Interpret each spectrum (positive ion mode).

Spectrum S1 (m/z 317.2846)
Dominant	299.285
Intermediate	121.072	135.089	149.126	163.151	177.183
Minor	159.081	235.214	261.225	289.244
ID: Tentative composition C22H37O+. This scan alone may not settle the call. Much of the strong signal is not assigned to this ion. RT 10.4 min.

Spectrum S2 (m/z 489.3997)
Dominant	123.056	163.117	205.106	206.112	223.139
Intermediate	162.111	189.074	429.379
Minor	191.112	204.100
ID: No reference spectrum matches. Formula: undetermined. Mass differences fit C2H4O2 to 429.379. By mass alone: 123.056 C6H7N2O+. RT 12.1 min.

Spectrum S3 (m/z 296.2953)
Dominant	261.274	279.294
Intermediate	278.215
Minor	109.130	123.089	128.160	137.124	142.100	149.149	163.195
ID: Ion C19H38NO+, likely [M+H]+ of C19H37NO; structure open. This scan alone may not settle the call. RT 13.9 min.

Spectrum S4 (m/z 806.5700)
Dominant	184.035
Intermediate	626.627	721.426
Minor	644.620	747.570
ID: Tentative composition C46H81NO8P+. This ion alone may not settle the call. RT 17.9 min.

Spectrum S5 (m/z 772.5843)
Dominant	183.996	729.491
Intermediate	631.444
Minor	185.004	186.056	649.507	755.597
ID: Ion C43H83NO8P+, likely [M+H]+ of C43H82NO8P; structure open. This scan alone may not settle the call. RT 19.8 min.

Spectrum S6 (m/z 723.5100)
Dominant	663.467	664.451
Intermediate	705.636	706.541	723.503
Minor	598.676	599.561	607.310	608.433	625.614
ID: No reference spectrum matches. Tentative formulas, best first: C47H67N2O4+ (45% of fragment height). RT 21.0 min.

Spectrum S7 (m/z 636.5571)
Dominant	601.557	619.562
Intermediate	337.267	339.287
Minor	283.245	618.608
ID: Tentative composition C39H74NO5+. This scan alone may not settle the call. Much of the strong signal is not assigned to this ion. RT 22.4 min.

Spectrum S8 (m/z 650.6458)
Dominant	284.296 [C18H38NO+]	632.636 [C42H82NO2+ (H2O lost)]
Intermediate	266.285 [C18H36N+]
Minor	95.086	302.306 [C18H40NO2+]	366.374	614.626 [C42H80NO+ (2 H2O lost)]	650.646 [C42H84NO3+ (precursor)]
ID: Tentatively the lipid Cer 42:1;O2 (C42H83NO3, [M+H]+). RT 23.6 min.

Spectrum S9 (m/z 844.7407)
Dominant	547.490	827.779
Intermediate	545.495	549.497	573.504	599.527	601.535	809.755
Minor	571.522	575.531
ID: The ion is C53H98NO6+. This scan alone may not settle the call. RT 26.6 min.

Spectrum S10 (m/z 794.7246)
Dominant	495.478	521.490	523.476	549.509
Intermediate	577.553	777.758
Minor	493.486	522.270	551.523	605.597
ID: The ion is C49H96NO6+. This scan alone may not settle the call. RT 27.0 min.

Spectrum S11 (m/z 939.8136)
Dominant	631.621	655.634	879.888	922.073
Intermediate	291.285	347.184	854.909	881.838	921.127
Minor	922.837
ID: Tentative composition C59H107N2O6+. This ion alone may not settle the call. RT 27.2 min.

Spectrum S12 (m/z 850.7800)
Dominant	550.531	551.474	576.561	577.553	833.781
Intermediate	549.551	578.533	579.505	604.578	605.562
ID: Tentative composition C53H102NO6+. What was isolated is the M+2 isotope of that ion. RT 27.5 min.

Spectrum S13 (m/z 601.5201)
Dominant	601.522 [C39H69O4+ (precursor)]
Intermediate	95.086 [C7H11+]	97.101 [C7H13+]	109.102 [C8H13+]	121.102 [C9H13+]	123.117 [C9H15+]	135.117 [C10H15+]	149.133 [C11H17+]	263.238 [C18H31O+]	265.254 [C18H33O+]
ID: Tentative composition C39H69O4+. RT 27.7 min.

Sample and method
Instrument: LTQ Velos ETD
Method: LC-MS/MS lipidomics, positive mode
Run type: pooled QC
Project: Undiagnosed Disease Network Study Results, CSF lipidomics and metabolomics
